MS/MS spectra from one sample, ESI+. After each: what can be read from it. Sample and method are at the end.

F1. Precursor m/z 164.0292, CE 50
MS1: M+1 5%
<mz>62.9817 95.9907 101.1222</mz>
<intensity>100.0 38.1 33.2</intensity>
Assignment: Reads as inorganic or metal-containing ion. This scan alone may not settle the call. Estimated probability 0.78. Elutes at 9.3 min.

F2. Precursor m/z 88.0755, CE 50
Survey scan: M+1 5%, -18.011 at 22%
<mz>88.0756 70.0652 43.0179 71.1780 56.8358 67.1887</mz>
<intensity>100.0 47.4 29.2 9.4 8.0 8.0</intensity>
<annotation>"C4H10NO+ precursor" "C4H8N+ loss of H2O" "C2H3O+ loss of C2H7N" "" "" ""</annotation>
Assignment: C4H10NO+; most likely C4H9NO as [M+H]+. No structure assigned. Estimated probability 0.88. Elutes at 9.2 min.
Candidates for C4H9NO [M+H]+, with the chance of each: Dimethylacetamide, CC(=O)N(C)C, p=0.12; 3-aminobutan-2-one, CC(=O)C(C)N, p=0.07; pyrrolidin-3-ol, OC1CCNC1, p=0.04; 2-(1-Aziridinyl)ethanol, OCCN1CC1, p=0.03; none of these, p=0.74

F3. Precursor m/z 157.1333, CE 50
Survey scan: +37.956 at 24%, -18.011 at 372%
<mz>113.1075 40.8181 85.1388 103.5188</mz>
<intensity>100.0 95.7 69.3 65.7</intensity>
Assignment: Ion formula C8H17N2O+; adduct and structure open. This scan alone may not settle the call. Much of the strong signal is not assigned to this ion. Elutes at 9.2 min.

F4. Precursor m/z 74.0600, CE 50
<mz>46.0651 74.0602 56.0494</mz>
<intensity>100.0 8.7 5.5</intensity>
<annotation>"C2H8N+ loss of CO" "C3H8NO+ precursor" "C3H6N+ loss of H2O"</annotation>
Assignment: C3H8NO+; most likely C3H7NO as [M+H]+. No structure assigned. Estimated probability 0.97. The spectrum may be mixed. Elutes at 9.2 min.
Candidates for C3H7NO [M+H]+, with the chance of each: Dimethylformamide, CN(C)C=O, p=0.33; N-Methylacetamide, CNC(C)=O, p=0.13; Aminoacetone, CC(=O)CN, p=0.04; Propanamide, CCC(N)=O, p=0.03; none of these, p=0.47

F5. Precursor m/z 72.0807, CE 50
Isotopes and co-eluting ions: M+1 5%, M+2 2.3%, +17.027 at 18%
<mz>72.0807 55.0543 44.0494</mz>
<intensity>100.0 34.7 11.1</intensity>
<annotation>"C4H10N+ precursor" "C4H7+ loss of NH3" "C2H6N+ loss of C2H4"</annotation>
Assignment: C4H10N+; most likely C4H9N as [M+H]+. No structure assigned. Estimated probability 0.88. Elutes at 9.3 min.
Candidates, with the chance of each: Pyrrolidine, C1CCNC1 as [M+H]+, p=0.22; 1-aminobutan-2-ol, CCC(O)CN as [M+H-H2O]+, p=0.03; none of these, p=0.75

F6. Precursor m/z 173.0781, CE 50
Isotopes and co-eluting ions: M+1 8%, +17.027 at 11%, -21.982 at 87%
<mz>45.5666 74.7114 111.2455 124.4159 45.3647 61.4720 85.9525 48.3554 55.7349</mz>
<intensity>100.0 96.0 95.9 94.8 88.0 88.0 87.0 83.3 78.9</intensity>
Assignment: Ion formula C6H14NaO4+; adduct and structure open. This ion alone may not settle the call. Much of the strong signal is not assigned to this ion. Elutes at 9.3 min.

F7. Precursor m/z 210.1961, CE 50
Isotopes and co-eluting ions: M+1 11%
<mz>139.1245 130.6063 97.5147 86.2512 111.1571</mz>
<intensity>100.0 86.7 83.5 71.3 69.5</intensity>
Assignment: Ion formula C12H24N3+; adduct and structure open. This scan alone may not settle the call. Much of the strong signal is not assigned to this ion. Elutes at 9.2 min.

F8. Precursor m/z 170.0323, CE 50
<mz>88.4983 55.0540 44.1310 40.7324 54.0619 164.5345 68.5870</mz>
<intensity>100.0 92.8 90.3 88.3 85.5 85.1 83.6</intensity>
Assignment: Ion formula C4H9KN3O2+; adduct and structure open. This ion alone may not settle the call. Much of the strong signal is not assigned to this ion. The spectrum may be mixed. Elutes at 9.2 min.

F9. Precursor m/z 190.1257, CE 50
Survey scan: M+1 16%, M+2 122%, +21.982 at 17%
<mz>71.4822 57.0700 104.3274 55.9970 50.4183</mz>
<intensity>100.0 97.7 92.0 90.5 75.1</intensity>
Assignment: Ion formula C9H20NOS+; adduct and structure open. This scan alone may not settle the call. Much of the strong signal is not assigned to this ion. Elutes at 9.2 min.

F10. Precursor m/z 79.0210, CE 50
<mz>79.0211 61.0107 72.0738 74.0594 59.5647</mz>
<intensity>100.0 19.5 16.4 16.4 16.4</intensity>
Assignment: C2H7OS+; most likely C2H6OS as [M+H]+. No structure assigned. Elutes at 9.2 min.

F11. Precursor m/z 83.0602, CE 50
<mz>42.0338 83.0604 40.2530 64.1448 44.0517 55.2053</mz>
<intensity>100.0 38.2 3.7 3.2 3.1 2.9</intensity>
<annotation>"C2H4N+ loss of C2H3N" "C4H7N2+ precursor" "" "" "" ""</annotation>
Assignment: Ion formula C4H7N2+; adduct and structure open. This scan alone may not settle the call. Estimated probability 0.98. Elutes at 9.2 min.

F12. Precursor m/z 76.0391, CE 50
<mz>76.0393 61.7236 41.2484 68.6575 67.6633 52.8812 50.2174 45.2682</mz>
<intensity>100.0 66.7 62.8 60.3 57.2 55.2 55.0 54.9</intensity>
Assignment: Tentative composition C2H6NO2+. This scan alone may not settle the call. Much of the strong signal is not assigned to this ion. Elutes at 9.2 min.

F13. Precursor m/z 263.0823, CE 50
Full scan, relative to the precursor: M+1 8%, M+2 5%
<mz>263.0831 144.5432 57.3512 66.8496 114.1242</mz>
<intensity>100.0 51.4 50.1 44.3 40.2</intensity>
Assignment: Ion formula C8H20KN2O3S+; adduct and structure open. This ion alone may not settle the call. Much of the strong signal is not assigned to this ion. Elutes at 9.2 min.

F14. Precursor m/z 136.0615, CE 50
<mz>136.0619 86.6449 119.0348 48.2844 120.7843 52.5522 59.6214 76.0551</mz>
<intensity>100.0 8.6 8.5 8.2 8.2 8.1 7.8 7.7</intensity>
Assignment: Ion formula C5H6N5+; adduct and structure open. This scan alone may not settle the call. Elutes at 9.2 min.

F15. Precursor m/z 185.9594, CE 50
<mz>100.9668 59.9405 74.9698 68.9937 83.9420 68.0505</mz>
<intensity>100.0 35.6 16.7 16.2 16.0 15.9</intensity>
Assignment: Reads as inorganic or metal-containing ion. Estimated probability 0.80. The spectrum may be mixed. Elutes at 9.3 min.

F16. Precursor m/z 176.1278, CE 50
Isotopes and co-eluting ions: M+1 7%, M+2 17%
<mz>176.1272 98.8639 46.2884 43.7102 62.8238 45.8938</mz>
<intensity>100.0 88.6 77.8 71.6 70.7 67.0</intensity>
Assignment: Tentative composition C8H18NO3+. This scan alone may not settle the call. Much of the strong signal is not assigned to this ion. Elutes at 9.2 min.

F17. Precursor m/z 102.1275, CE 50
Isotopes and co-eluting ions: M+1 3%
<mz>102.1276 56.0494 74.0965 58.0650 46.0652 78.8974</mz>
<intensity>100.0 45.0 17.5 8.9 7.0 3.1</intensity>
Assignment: Ion formula C6H16N+; adduct and structure open. Elutes at 9.2 min.

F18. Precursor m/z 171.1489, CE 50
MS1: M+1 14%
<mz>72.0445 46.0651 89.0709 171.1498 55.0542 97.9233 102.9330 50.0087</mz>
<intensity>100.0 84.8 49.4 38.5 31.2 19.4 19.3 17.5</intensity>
<annotation>"C3H6NO+ loss of C6H13N" "C2H8N+ loss of C7H11NO" "C3H9N2O+ loss of C6H10" "C9H19N2O+ precursor" "C4H7+ loss of C5H12N2O" "" "" ""</annotation>
Assignment: Likely 3-Cyclohexyl-1,1-dimethylurea, CN(C)C(=O)NC1CCCCC1 (C9H18N2O, [M+H]+). Class: Organic carbonic acids and derivatives. Estimated probability 0.90. Elutes at 9.2 min.
Candidates for C9H18N2O [M+H]+, with the chance of each: 3-Cyclohexyl-1,1-dimethylurea, CN(C)C(=O)NC1CCCCC1, p=0.90; none of these, p=0.10

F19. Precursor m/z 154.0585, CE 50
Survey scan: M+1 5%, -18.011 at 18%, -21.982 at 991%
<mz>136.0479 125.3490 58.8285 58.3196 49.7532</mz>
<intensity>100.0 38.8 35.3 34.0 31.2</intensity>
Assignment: Ion formula C4H9N3NaO2+; adduct and structure open. This scan alone may not settle the call. Much of the strong signal is not assigned to this ion. Elutes at 9.2 min.

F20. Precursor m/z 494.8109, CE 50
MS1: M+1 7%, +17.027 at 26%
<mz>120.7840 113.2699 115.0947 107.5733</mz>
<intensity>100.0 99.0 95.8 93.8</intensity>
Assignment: Reads as inorganic or metal-containing ion. This scan alone may not settle the call. Estimated probability 0.78. Elutes at 9.2 min.

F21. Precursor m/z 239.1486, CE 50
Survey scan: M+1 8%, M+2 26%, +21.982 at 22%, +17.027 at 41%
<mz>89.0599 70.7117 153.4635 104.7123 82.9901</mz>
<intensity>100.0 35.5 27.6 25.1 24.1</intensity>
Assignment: Ion formula C10H23O6+; adduct and structure open. This scan alone may not settle the call. Much of the strong signal is not assigned to this ion. Elutes at 9.3 min.

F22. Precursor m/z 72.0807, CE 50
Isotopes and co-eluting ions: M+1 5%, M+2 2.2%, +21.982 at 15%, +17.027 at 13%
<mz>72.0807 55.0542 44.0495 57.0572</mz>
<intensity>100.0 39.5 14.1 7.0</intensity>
<annotation>"C4H10N+ precursor" "C4H7+ loss of NH3" "C2H6N+ loss of C2H4" ""</annotation>
Assignment: C4H10N+; most likely C4H9N as [M+H]+. No structure assigned. Estimated probability 0.91. Elutes at 9.2 min.
Candidates, with the chance of each: Pyrrolidine, C1CCNC1 as [M+H]+, p=0.21; 1-amino-2-methylpropan-2-ol, CC(C)(O)CN as [M+H-H2O]+, p=0.05; none of these, p=0.74

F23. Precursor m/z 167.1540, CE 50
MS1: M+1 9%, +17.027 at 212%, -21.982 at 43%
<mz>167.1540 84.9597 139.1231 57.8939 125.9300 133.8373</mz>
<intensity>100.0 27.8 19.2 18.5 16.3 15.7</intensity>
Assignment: Tentative composition C10H19N2+. This scan alone may not settle the call. Elutes at 9.2 min.

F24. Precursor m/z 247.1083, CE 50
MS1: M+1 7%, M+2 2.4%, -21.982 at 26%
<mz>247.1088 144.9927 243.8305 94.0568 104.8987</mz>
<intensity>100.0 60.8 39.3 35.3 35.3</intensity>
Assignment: Ion formula C8H20N2NaO3S+; adduct and structure open. This ion alone may not settle the call. Elutes at 9.2 min.

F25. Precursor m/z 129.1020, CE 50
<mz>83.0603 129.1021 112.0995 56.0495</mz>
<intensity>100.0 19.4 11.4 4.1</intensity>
<annotation>"C4H7N2+ loss of C2H6O" "C6H13N2O+ precursor" "" "C3H6N+ loss of C3H7NO"</annotation>
Assignment: C6H13N2O+; most likely C6H12N2O as [M+H]+. No structure assigned. Estimated probability 0.84. The spectrum may be mixed. Elutes at 9.2 min.

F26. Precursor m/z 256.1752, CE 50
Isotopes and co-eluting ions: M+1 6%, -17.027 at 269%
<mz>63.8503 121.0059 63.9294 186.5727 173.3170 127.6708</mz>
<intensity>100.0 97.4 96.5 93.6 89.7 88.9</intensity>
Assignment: Ion formula C10H26NO6+; adduct and structure open. This ion alone may not settle the call. Much of the strong signal is not assigned to this ion. Elutes at 9.3 min.

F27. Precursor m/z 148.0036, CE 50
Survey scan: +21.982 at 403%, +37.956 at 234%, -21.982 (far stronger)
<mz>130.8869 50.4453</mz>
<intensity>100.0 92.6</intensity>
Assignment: Ion formula C2H7NNaO3S+; adduct and structure open. This ion alone may not settle the call. Much of the strong signal is not assigned to this ion. Elutes at 9.2 min.

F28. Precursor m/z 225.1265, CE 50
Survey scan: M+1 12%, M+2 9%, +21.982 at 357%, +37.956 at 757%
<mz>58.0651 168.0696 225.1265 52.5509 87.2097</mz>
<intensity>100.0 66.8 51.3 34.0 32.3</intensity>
<annotation>"C3H8N+ loss of C5H13NO3S" "C5H14NO3S+ loss of C3H7N" "C8H21N2O3S+ precursor" "" ""</annotation>
Assignment: Ion formula C8H21N2O3S+; adduct and structure open. Estimated probability 1.00. Elutes at 9.2 min.
Candidates for C8H21N2O3S [M]+, with the chance of each: 3-aminopropyl-dimethyl-(3-sulfopropyl)azanium, C[N+](C)(CCCN)CCCS(=O)(=O)O, p=0.30; none of these, p=0.70

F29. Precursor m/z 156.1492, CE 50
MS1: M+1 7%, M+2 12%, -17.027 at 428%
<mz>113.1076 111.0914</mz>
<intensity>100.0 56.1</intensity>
<annotation>"C6H13N2+ loss of C2H5N" "C6H11N2+ loss of C2H7N"</annotation>
Assignment: Ion formula C8H18N3+; adduct and structure open. Estimated probability 1.00. Elutes at 9.2 min.

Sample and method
Species: Homo sapiens (uninfected)
MS platform: Thermo Orbitrap Exploris 240
Treatment: vehicle (DMSO)
Time: 8 h
Material: red blood cells
Health: uninfected
Run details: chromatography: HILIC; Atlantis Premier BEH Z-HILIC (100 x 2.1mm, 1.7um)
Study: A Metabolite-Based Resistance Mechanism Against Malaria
